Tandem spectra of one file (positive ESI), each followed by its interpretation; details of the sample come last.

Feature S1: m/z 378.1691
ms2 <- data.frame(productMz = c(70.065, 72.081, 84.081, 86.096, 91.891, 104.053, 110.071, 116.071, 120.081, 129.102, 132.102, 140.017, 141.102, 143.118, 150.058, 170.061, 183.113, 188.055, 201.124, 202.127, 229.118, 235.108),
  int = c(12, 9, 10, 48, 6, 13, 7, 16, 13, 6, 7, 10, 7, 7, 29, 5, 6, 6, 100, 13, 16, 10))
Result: Fragments: 229.118 C10H17N2O4+, 201.124 C9H17N2O3+, 150.058 C5H12NO2S+, 86.096 C5H12N+. C15H28N3O6S+; most likely C15H27N3O6S as [M+H]+. No structure assigned. Likely class: Polypeptides. tR 2.3 min.
Possible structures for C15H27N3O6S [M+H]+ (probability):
- 0.10 Asp-Leu-Met, CSCCC(NC(=O)C(CC(C)C)NC(=O)C(N)CC(=O)O)C(=O)O
- 0.90 other

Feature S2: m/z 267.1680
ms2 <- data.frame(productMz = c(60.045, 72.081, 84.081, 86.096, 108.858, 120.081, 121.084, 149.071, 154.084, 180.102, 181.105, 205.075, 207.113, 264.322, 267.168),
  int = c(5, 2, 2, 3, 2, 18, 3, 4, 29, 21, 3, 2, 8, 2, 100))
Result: C12H24N2NaO3+; most likely C12H24N2O3 as [M+Na]+. No structure assigned. Likely class: Carboxylic acids and derivatives. tR 2.3 min.
Possible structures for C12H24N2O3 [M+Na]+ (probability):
- 0.14 Leucylleucine, CC(C)CC(N)C(=O)NC(CC(C)C)C(=O)O
- 0.10 H-Ile-Leu-OH, CCC(C)C(N)C(=O)NC(CC(C)C)C(=O)O
- 0.06 Isoleucylisoleucine, CCC(C)C(N)C(=O)NC(C(=O)O)C(C)CC
- 0.03 H-Leu-Ile-OH, CCC(C)C(NC(=O)C(N)CC(C)C)C(=O)O
- 0.67 other

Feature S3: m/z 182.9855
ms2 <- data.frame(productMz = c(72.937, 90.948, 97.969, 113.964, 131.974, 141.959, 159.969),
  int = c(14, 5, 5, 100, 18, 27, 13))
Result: Reads as inorganic or metal-containing ion. tR 2.3 min.

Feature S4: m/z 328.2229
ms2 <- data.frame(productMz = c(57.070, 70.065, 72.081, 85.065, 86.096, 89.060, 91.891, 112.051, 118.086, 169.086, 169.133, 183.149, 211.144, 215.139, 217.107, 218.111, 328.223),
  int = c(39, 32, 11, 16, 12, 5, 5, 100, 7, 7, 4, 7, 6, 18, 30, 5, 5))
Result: Ion formula probably C16H30N3O4+. tR 2.3 min.

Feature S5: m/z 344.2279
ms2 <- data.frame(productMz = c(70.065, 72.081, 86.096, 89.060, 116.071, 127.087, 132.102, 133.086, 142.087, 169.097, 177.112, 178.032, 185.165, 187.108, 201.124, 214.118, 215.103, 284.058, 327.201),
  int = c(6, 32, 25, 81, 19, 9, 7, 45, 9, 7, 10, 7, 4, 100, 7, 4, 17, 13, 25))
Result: The ion is C14H34NO8+. A better scan would help confirm this. tR 2.2 min.

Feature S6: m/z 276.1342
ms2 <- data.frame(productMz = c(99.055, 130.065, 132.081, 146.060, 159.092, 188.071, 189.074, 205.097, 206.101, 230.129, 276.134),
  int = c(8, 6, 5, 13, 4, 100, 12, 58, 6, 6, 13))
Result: Peaks explained: 230.129 C13H16N3O+, 205.097 C11H13N2O2+, 188.071 C11H10NO2+, 146.060 C9H8NO+, 130.065 C9H8N+, 99.055 C4H7N2O+. Likely Alanyl-tryptophan, CC(N)C(=O)NC(Cc1c[nH]c2ccccc12)C(=O)O or a close isomer (C14H17N3O3, [M+H]+). Likely class: Carboxylic acids and derivatives. tR 2.0 min.
Possible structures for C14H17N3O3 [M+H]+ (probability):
- 0.74 Alanyl-tryptophan, CC(N)C(=O)NC(Cc1c[nH]c2ccccc12)C(=O)O
- 0.26 other

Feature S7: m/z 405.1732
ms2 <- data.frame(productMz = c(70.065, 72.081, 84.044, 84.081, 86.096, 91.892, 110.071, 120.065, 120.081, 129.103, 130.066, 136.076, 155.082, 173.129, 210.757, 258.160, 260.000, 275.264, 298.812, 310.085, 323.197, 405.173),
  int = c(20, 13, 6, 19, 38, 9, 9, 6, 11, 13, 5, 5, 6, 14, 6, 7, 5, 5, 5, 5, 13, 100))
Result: Fragments with one fitting formula: 173.129 C8H17N2O2+, 129.103 C6H13N2O+, 120.081 C8H10N+, 110.071 C5H8N3+, 86.096 C5H12N+, 84.081 C5H10N+, 72.081 C4H10N+, 70.065 C4H8N+. Possible markers: 120.081 (phenylalanine immonium), 110.071 (histidine immonium), 86.096 (leucine or isoleucine immonium). tR 2.3 min.

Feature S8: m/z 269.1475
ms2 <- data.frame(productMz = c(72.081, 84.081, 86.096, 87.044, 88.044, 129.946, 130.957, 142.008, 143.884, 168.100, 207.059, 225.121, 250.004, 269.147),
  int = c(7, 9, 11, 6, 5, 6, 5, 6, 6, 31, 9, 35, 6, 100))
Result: C11H22N2NaO4+; most likely C11H22N2O4 as [M+Na]+. No structure assigned. Likely class: Carboxylic acids and derivatives. tR 2.2 min.

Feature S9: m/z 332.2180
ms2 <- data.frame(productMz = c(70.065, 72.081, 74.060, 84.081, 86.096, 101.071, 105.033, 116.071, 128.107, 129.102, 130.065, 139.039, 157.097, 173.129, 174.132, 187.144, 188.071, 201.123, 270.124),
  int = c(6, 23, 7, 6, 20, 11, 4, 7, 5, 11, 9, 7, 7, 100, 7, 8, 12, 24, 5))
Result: Main product ions: 201.123 C9H17N2O3+, 173.129 C8H17N2O2+, 129.102 C6H13N2O+, 101.071 C4H9N2O+, 86.096 C5H12N+, 72.081 C4H10N+. C15H30N3O5+; most likely C15H29N3O5 as [M+H]+. No structure assigned. tR 2.1 min.
Possible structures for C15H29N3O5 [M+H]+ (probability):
- 0.22 Thr-Val-Ile, CCC(C)C(NC(=O)C(NC(=O)C(N)C(C)O)C(C)C)C(=O)O
- 0.12 Thr-Val-Leu, CC(C)CC(NC(=O)C(NC(=O)C(N)C(C)O)C(C)C)C(=O)O
- 0.66 other

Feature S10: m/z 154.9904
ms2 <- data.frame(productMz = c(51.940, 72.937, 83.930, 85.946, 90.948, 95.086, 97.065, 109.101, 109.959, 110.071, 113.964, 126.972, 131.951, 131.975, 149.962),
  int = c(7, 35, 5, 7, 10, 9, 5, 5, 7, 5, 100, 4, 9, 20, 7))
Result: Reads as inorganic or metal-containing ion. tR 2.2 min.

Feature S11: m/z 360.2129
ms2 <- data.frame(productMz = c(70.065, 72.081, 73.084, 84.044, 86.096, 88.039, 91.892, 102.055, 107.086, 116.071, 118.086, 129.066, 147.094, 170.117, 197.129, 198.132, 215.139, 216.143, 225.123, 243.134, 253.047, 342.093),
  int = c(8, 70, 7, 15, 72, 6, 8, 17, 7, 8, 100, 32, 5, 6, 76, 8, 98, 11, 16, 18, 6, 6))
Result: Assigned ions: 215.139 C10H19N2O3+, 197.129 C10H17N2O2+, 118.086 C5H12NO2+, 86.096 C5H12N+. [M+H]+ of C16H29N3O6; a weak lead is Glu-Ile-Val, CCC(C)C(NC(=O)C(N)CCC(=O)O)C(=O)NC(C(=O)O)C(C)C or something close to it. Likely class: Polypeptides. tR 2.0 min.
Possible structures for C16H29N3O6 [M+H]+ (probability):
- 0.34 Glu-Ile-Val, CCC(C)C(NC(=O)C(N)CCC(=O)O)C(=O)NC(C(=O)O)C(C)C
- 0.09 Glu-Leu-Val, CC(C)CC(NC(=O)C(N)CCC(=O)O)C(=O)NC(C(=O)O)C(C)C
- 0.57 other

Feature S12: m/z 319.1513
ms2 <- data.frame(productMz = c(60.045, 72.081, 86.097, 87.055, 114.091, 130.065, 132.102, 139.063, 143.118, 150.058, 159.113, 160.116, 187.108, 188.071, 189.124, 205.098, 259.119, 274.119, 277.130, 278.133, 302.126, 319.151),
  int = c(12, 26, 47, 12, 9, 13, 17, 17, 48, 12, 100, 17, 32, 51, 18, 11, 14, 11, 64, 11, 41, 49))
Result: Ion formula probably C14H19N6O3+. A better scan would help confirm this. tR 2.1 min.

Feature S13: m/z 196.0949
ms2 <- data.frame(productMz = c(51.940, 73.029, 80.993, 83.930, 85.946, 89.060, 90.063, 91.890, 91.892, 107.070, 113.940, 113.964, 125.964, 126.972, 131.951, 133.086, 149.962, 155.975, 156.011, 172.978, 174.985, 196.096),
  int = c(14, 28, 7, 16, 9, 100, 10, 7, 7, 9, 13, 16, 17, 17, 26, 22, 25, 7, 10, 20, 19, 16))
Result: The ion is C8H15NNaO3+. Another ion of the same compound would help confirm this. Some main peaks are unassigned, so the spectrum may be mixed. tR 2.1 min.

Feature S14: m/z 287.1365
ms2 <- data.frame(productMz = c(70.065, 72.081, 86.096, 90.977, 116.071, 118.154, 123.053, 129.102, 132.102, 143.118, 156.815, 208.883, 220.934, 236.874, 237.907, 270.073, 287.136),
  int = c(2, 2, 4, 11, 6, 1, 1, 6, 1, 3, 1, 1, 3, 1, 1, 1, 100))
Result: C14H20N2NaO3+; most likely C14H20N2O3 as [M+Na]+. No structure assigned. A better scan would help confirm this. tR 2.0 min.

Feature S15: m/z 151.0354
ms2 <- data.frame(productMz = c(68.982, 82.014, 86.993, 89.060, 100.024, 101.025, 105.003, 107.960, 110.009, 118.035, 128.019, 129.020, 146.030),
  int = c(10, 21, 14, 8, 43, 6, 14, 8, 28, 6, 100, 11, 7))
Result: Probably not a sample metabolite as such: magnesium adduct ion, MgC5H7N2O2+. tR 2.2 min.

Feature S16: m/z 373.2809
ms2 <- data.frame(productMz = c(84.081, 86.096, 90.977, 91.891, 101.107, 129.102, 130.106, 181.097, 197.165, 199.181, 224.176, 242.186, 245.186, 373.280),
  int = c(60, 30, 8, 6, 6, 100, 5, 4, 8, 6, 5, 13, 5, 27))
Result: Peaks explained: 242.186 C12H24N3O2+, 197.165 C11H21N2O+, 129.102 C6H13N2O+, 101.107 C5H13N2+, 86.096 C5H12N+, 84.081 C5H10N+. [M+H]+ of C18H36N4O4; a weak lead is Leu-Lys-Leu, CC(C)CC(N)C(=O)NC(CCCCN)C(=O)NC(CC(C)C)C(=O)O or something close to it. Likely class: Polypeptides. tR 2.0 min.

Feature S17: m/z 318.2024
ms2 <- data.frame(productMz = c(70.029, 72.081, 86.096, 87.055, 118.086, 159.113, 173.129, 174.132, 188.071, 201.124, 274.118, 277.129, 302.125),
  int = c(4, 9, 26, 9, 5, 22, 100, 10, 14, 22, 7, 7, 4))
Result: Assigned ions: 201.124 C9H17N2O3+, 173.129 C8H17N2O2+, 159.113 C7H15N2O2+, 86.096 C5H12N+. [M+H]+ of C14H27N3O5; a weak lead is Ser-Val-Leu, CC(C)CC(NC(=O)C(NC(=O)C(N)CO)C(C)C)C(=O)O or something close to it. Likely class: Carboxylic acids and derivatives. tR 2.1 min.
Possible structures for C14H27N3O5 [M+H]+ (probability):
- 0.20 Ser-Val-Ile, CCC(C)C(NC(=O)C(NC(=O)C(N)CO)C(C)C)C(=O)O
- 0.15 Ser-Val-Leu, CC(C)CC(NC(=O)C(NC(=O)C(N)CO)C(C)C)C(=O)O
- 0.07 Ser-Leu-Val, CC(C)CC(NC(=O)C(N)CO)C(=O)NC(C(=O)O)C(C)C
- 0.58 other

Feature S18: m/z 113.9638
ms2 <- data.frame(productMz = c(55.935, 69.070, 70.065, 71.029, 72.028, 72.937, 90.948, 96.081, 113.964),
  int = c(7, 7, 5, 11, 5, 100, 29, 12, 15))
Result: Probably not a sample metabolite as such: iron adduct ion, FeC2H4NO+. tR 2.0 min.

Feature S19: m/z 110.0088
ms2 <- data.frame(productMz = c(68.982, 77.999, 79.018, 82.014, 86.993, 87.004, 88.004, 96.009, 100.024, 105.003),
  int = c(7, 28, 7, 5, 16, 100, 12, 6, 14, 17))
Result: Probably not a sample metabolite as such: magnesium adduct ion, MgC3H4NO2+. tR 2.3 min.

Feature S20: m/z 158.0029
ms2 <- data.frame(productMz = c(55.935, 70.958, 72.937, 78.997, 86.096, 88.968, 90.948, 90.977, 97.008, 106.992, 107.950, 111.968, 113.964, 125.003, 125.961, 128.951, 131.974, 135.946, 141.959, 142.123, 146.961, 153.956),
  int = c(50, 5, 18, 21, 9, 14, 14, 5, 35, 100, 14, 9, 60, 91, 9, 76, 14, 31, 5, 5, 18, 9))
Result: Reads as inorganic or metal-containing ion. A better scan would help confirm this. tR 2.0 min.

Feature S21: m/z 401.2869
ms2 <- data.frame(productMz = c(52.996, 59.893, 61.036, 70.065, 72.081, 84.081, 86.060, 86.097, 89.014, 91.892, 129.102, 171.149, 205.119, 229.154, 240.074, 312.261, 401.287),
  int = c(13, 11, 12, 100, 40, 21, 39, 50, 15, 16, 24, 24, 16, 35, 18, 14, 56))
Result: C18H37N6O4+; most likely C18H36N6O4 as [M+H]+. No structure assigned. Likely class: Polypeptides. A better scan would help confirm this. tR 2.1 min.
Possible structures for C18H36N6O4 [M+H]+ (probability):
- 0.08 Arg-Ile-Ile, CCC(C)C(NC(=O)C(NC(=O)C(N)CCCN=C(N)N)C(C)CC)C(=O)O
- 0.04 Arg-Ile-Leu, CCC(C)C(NC(=O)C(N)CCCN=C(N)N)C(=O)NC(CC(C)C)C(=O)O
- 0.03 Arg-Leu-Ile, CCC(C)C(NC(=O)C(CC(C)C)NC(=O)C(N)CCCN=C(N)N)C(=O)O
- 0.85 other

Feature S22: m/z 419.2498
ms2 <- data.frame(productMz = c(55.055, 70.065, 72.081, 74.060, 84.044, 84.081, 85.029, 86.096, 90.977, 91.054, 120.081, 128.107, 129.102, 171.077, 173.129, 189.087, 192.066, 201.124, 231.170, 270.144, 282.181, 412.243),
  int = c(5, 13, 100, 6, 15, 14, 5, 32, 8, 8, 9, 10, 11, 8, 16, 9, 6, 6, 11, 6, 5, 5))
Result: Assigned ions: 173.129 C8H17N2O2+, 86.096 C5H12N+, 72.081 C4H10N+. Ion formula probably C18H35N4O7+. tR 2.3 min.

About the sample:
Species: Homo sapiens
MS platform: Q Exactive
Preparation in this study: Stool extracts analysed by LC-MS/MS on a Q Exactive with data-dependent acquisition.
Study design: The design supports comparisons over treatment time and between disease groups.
Time: week 1
Clinical group: Crohn's disease
Material: feces
Dataset: Untargeted Metabolomics Samples UCSD
Accession: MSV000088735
